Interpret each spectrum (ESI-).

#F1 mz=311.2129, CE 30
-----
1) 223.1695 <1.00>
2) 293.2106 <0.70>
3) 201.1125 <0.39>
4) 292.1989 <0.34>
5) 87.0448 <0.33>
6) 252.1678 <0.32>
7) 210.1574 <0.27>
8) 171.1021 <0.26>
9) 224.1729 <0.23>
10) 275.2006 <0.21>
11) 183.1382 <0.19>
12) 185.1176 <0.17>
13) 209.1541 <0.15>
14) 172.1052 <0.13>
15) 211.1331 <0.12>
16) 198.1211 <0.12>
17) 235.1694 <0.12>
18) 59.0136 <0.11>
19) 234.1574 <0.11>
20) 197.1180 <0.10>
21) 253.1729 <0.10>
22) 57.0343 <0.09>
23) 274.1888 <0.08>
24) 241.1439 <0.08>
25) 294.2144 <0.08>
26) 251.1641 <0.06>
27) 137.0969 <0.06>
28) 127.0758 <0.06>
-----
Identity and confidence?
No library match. Formula: undetermined. By mass alone: 137.0969 C9H13O-, 87.0448 C4H7O2-, 59.0136 C2H3O2-, 57.0343 C3H5O-. The spectrum may be mixed. Elutes at 4.2 min.

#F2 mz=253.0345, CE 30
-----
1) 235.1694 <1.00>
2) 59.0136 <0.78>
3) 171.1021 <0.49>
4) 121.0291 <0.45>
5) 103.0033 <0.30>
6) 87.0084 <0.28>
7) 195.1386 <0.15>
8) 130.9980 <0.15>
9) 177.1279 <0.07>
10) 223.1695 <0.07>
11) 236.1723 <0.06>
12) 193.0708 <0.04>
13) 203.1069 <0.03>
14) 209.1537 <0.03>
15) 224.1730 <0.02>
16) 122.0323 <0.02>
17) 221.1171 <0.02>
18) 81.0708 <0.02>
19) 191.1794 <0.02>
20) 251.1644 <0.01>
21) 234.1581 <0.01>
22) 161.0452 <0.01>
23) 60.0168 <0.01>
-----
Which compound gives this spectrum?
Fragments: 121.0291 C7H5O2-, 103.0033 C3H3O4-, 87.0084 C3H3O3-, 59.0136 C2H3O2-. Likely formula C11H10O7 ([M-H]-, ion C11H9O7-). (p = 0.99) The spectrum may be mixed. Elutes at 4.2 min.
Chance of each structure for C11H10O7 [M-H]-: Benzoyl meso-tartaric acid, O=C(OC(C(=O)O)C(O)C(=O)O)c1ccccc1 (0.21); 4-benzoyloxy-2,3-dihydroxy-4-oxobutanoic acid, O=C(OC(=O)C(O)C(O)C(=O)O)c1ccccc1 (0.05); none of these (0.74)

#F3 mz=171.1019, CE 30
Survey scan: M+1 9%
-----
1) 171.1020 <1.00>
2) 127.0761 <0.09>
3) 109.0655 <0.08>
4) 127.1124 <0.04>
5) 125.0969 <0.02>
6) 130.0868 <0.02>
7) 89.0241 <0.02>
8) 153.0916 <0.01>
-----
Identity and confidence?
Ion formula probably C9H15O3-. This scan alone may not settle the call. (p = 0.89). Elutes at 3.4 min.

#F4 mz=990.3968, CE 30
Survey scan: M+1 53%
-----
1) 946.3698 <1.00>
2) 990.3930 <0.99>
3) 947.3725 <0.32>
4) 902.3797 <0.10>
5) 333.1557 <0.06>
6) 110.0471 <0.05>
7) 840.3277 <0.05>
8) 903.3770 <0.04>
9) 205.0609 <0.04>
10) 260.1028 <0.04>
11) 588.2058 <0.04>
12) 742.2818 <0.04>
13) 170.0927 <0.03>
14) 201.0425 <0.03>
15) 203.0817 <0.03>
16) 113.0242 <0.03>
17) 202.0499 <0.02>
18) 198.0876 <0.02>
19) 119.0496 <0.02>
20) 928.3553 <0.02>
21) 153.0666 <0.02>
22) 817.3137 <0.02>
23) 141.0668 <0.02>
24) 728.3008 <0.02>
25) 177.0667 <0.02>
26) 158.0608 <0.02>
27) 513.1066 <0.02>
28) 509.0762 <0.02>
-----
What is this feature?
Ion formula probably C50H56N9O13-. (p = 0.57). Elutes at 3.3 min.
Chance of each structure for C50H57N9O13 [M-H]-: Legumenin, CC(C)C1NC(=O)C2NC(=O)C(Cc3ccc(O)cc3)NC(=O)C3CCCN3C(=O)C3CC(Oc4ccc(cc4)CC(NC1=O)C(=O)NC(C(C)O)C(=O)NC(C(=O)O)Cc1cn2c2ccccc12)C(=O)N3 (0.10); none of these (0.90)

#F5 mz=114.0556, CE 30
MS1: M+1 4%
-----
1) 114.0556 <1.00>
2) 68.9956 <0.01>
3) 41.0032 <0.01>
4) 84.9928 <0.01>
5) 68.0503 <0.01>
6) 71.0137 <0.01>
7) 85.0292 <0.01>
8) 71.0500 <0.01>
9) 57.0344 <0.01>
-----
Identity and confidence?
Fragment formulas: 85.0292 C4H5O2-, 71.0137 C3H3O2-, 68.0503 C4H6N-, 41.0032 C2HO-. Composition C5H8NO2-; not identified further. (p = 0.99). Elutes at 3.8 min.

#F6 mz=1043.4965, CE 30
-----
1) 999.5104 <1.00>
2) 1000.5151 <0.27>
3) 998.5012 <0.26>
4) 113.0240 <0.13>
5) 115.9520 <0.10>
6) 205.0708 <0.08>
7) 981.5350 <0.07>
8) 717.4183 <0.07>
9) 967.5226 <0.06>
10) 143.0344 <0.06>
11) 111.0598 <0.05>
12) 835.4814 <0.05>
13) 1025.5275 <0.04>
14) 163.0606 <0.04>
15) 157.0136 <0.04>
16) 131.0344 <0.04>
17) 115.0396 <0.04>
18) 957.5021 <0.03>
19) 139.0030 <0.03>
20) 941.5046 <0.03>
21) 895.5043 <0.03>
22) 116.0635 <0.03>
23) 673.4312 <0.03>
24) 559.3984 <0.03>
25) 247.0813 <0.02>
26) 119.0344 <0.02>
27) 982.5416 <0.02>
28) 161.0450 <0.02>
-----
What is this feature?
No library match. Formula: undetermined. By mass alone: 143.0344 C6H7O4-, 113.0240 C5H5O3-. The spectrum may be mixed. Elutes at 4.4 min.

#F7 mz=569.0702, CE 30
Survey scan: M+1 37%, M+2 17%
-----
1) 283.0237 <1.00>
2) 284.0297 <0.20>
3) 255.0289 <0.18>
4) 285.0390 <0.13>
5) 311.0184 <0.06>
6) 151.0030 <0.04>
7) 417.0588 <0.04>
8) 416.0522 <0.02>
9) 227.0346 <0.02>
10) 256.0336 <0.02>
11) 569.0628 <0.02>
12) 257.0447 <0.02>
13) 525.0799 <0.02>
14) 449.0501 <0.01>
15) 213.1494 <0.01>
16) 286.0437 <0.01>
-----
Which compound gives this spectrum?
Assigned ions: 417.0588 C23H13O8-, 285.0390 C15H9O6-. [M-H]- of C30H18O12; best candidate, uncertain: O=c1c(OOc2c(-c3ccc(O)cc3)oc3cc(O)cc(O)c3c2=O)c(-c2ccc(O)cc2)oc2cc(O)cc(O)c12. (p = 0.58). Elutes at 3.9 min.
Chance of each structure for C30H18O12 [M-H]-: O=c1c(OOc2c(-c3ccc(O)cc3)oc3cc(O)cc(O)c3c2=O)c(-c2ccc(O)cc2)oc2cc(O)cc(O)c12 (0.58); O=c1c(O)c(-c2ccc(OOc3ccc(-c4oc5cc(O)cc(O)c5c(=O)c4O)cc3)cc2)oc2cc(O)cc(O)c12 (0.07); O=C1c2c(O)cc(O)cc2OC2(c3ccc(O)cc3)Oc3cc(O)c4c(=O)c(O)c(-c5ccc(O)cc5)oc4c3C12O (0.04); O=c1c(O)c(-c2ccc(O)cc2)oc2cc(O)cc(OOc3cc(O)cc4oc(-c5ccc(O)cc5)c(O)c(=O)c34)c12 (0.04); O=C1c2c(O)cc(O)cc2OC12Oc1cc(O)c3c(=O)c(O)c(-c4ccc(O)cc4)oc3c1C2(O)c1ccc(O)cc1 (0.03); none of these (0.24)

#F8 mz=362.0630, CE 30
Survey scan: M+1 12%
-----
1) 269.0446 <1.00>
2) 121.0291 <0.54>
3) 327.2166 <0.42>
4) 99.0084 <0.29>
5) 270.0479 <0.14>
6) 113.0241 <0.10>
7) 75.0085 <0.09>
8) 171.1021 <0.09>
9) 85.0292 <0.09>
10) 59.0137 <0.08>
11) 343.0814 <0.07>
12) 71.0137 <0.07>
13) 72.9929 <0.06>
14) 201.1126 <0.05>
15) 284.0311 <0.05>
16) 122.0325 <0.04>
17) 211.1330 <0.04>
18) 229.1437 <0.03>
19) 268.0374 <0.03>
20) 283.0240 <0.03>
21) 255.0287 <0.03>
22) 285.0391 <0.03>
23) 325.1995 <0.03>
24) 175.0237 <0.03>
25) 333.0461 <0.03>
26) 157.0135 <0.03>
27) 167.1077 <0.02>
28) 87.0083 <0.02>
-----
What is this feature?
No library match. Formula: undetermined. By mass alone: 171.1021 C9H15O3-, 113.0241 C5H5O3-, 99.0084 C4H3O3-, 85.0292 C4H5O2-, 75.0085 C2H3O3-. Elutes at 3.7 min.

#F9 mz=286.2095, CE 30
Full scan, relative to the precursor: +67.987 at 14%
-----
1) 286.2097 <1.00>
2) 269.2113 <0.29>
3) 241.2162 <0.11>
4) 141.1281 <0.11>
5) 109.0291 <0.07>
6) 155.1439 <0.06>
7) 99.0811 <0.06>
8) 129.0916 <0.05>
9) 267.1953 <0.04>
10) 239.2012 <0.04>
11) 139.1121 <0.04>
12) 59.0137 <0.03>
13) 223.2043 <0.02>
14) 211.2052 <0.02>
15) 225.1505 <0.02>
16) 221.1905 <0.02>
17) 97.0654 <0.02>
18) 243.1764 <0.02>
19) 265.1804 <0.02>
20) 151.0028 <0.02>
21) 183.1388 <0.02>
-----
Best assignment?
Likely formula C16H30O4 ([M-H]-, ion C16H29O4-). The selected precursor is its M+1 isotope peak. (p = 0.92). Elutes at 3.9 min.

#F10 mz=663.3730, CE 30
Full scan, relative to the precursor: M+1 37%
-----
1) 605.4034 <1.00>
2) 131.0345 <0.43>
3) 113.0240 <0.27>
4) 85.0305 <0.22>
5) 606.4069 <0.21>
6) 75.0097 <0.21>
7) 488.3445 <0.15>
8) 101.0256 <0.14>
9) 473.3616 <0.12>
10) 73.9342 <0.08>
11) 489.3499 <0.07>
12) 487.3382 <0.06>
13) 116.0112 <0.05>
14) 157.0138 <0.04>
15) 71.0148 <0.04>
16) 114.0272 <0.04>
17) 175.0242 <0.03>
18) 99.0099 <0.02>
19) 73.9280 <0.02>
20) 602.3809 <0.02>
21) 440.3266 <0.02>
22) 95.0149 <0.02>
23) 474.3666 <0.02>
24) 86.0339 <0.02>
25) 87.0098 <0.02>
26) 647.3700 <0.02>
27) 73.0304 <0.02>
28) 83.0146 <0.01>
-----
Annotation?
Assigned ions: 131.0345 C5H7O4-, 113.0240 C5H5O3-. Likely formula C36H56O11 ([M-H]-, ion C36H55O11-). Elutes at 4.0 min.

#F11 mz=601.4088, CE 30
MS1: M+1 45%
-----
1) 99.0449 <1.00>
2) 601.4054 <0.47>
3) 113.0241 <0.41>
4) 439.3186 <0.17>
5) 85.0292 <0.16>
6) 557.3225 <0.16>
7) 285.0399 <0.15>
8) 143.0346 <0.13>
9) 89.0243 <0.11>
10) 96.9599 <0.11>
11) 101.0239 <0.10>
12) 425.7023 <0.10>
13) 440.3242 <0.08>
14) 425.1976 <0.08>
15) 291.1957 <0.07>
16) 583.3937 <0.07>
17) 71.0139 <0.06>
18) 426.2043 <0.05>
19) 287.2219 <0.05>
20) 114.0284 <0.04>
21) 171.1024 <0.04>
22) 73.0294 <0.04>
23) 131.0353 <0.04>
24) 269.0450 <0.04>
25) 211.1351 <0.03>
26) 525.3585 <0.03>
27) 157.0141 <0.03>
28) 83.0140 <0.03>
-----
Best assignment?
Ion formula probably C36H57O7-. This ion alone may not settle the call. (p = 0.85). Elutes at 4.5 min.

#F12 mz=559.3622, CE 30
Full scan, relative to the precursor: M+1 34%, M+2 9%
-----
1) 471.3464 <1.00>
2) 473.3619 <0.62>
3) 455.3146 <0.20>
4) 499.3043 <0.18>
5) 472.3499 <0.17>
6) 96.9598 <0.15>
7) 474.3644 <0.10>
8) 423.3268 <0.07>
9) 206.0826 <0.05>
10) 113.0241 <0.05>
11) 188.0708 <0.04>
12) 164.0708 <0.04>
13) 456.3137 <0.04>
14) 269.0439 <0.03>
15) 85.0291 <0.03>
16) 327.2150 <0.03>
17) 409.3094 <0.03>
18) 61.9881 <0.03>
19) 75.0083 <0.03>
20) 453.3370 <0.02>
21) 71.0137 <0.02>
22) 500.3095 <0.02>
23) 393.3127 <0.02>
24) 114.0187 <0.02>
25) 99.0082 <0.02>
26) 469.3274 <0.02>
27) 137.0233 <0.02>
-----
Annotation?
Main product ions: 499.3043 C30H43O6-, 473.3619 C30H49O4-, 471.3464 C30H47O4-, 455.3146 C29H43O4-. Ion formula probably C33H51O7-. (p = 0.51). Elutes at 4.3 min.

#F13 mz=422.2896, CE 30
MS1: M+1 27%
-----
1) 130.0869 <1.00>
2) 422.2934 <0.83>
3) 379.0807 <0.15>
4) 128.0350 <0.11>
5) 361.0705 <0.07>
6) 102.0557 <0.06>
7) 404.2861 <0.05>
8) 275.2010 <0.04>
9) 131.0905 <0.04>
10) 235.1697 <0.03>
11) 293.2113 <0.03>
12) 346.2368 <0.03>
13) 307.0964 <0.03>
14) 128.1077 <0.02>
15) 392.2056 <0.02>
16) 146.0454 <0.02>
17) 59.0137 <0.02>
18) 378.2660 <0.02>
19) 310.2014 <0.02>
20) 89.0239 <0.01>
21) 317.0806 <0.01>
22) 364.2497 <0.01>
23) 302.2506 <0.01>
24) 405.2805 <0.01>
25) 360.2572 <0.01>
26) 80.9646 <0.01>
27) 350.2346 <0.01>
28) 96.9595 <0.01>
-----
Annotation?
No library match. Candidate ion formulas, none certain: C24H40NO5- 0.76. The first would be C24H41NO5 as [M-H]-. If C24H40NO5-: fragments: 130.0869 C6H12NO2-, 128.0350 C5H6NO3-, 102.0557 C4H8NO2-. Elutes at 4.4 min.

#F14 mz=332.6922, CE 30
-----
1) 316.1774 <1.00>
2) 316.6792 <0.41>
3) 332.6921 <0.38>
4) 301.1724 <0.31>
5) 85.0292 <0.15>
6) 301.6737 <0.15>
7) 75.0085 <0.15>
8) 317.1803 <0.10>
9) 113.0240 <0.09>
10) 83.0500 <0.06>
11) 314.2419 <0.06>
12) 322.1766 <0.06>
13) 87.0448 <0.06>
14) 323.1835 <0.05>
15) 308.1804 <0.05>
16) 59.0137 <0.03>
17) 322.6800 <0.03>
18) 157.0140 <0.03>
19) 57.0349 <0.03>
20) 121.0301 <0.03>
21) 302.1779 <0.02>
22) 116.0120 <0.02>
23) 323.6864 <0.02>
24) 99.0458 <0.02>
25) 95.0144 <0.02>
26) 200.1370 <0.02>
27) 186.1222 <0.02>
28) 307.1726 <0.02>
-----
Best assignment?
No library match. Formula: undetermined. By mass alone: 113.0240 C5H5O3-, 87.0448 C4H7O2-, 85.0292 C4H5O2-, 83.0500 C5H7O-, 75.0085 C2H3O3-. The spectrum may be mixed. Elutes at 4.1 min.

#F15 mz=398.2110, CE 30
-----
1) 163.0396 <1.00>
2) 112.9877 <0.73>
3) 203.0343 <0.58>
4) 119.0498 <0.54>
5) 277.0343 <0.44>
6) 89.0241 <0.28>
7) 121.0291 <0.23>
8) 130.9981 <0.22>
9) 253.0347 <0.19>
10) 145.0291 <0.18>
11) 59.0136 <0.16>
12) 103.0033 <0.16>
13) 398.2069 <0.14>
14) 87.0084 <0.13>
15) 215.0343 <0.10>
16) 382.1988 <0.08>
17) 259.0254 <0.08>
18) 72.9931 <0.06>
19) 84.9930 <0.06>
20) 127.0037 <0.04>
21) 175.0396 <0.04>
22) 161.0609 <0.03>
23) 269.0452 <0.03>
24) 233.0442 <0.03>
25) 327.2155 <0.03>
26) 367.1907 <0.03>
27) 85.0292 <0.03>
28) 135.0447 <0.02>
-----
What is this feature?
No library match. Formula: undetermined. By mass alone: 103.0033 C3H3O4-, 89.0241 C3H5O3-, 87.0084 C3H3O3-, 72.9931 C2HO3-, 59.0136 C2H3O2-. The spectrum may be mixed. Elutes at 3.8 min.

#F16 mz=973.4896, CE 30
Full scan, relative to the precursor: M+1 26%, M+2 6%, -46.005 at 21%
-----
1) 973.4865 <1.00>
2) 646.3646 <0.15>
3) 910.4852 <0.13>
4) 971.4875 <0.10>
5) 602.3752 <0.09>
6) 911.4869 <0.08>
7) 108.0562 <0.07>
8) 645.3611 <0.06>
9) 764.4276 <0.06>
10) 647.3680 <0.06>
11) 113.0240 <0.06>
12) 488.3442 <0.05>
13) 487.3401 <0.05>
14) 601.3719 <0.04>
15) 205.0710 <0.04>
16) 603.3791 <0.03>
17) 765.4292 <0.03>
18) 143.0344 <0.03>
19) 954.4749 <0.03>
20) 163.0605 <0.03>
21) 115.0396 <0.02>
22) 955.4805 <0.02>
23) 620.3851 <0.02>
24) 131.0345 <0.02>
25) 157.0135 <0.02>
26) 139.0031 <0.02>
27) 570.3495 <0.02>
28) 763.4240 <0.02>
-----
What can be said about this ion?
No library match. Formula: undetermined. Mass differences fit H2O to 955.4805. By mass alone: 163.0605 C6H11O5-, 143.0344 C6H7O4-, 115.0396 C5H7O3-, 113.0240 C5H5O3-, 108.0562 C5H6N3-. Elutes at 3.8 min.

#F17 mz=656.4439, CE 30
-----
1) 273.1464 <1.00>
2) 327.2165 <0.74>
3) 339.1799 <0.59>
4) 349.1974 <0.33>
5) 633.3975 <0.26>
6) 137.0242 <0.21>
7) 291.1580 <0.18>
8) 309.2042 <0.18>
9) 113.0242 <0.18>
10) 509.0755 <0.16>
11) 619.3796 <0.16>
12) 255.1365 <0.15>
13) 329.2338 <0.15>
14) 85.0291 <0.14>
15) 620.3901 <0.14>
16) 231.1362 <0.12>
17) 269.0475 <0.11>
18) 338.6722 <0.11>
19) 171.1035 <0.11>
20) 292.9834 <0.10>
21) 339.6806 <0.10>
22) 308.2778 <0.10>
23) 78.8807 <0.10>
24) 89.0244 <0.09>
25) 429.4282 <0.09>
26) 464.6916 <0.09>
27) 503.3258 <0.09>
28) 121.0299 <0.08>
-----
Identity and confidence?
Ion formula probably C36H63O10-. The selected precursor is its M+1 isotope peak. Elutes at 3.9 min.

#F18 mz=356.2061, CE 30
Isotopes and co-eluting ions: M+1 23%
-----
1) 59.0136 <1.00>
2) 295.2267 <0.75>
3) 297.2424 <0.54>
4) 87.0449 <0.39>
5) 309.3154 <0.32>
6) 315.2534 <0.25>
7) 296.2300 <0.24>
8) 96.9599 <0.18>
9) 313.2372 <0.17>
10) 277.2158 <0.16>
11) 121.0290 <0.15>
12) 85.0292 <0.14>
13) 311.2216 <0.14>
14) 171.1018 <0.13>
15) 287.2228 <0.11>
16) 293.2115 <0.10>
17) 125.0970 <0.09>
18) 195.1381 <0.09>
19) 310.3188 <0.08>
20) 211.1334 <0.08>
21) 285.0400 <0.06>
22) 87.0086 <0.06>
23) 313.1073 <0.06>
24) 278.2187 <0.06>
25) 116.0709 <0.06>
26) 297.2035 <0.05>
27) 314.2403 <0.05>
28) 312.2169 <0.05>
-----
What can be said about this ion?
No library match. Formula: undetermined. By mass alone: 171.1018 C9H15O3-, 125.0970 C8H13O-, 87.0449 C4H7O2-, 85.0292 C4H5O2-, 59.0136 C2H3O2-. Elutes at 4.5 min.

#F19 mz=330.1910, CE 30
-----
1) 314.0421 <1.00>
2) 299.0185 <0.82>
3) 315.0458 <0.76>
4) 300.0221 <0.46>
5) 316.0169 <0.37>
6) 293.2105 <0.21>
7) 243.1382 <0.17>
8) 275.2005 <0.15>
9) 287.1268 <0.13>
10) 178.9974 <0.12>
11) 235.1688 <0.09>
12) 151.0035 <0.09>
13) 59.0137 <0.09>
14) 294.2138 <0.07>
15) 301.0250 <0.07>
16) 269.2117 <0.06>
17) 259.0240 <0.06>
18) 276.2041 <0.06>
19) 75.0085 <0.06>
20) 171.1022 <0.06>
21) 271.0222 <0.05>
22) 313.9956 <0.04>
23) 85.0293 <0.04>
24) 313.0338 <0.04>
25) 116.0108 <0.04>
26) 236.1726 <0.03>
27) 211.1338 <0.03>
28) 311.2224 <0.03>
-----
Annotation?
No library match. Formula: undetermined. By mass alone: 171.1022 C9H15O3-, 75.0085 C2H3O3-, 59.0137 C2H3O2-. Elutes at 4.4 min.

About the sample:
Source: Medicago sativa (alfalfa silage)
Mass spectrometer: Thermo Orbitrap Exploris 120
This injection: material: alfalfa silage; treatment: no inoculation (water spray control); method: negative mode; factor: No inoculation; sample source: CK Silage; chromatography: Reversed phase; Phenomenex Kinetex HILIC (50 x 2.1 mm, 2.6 μm)
Dataset: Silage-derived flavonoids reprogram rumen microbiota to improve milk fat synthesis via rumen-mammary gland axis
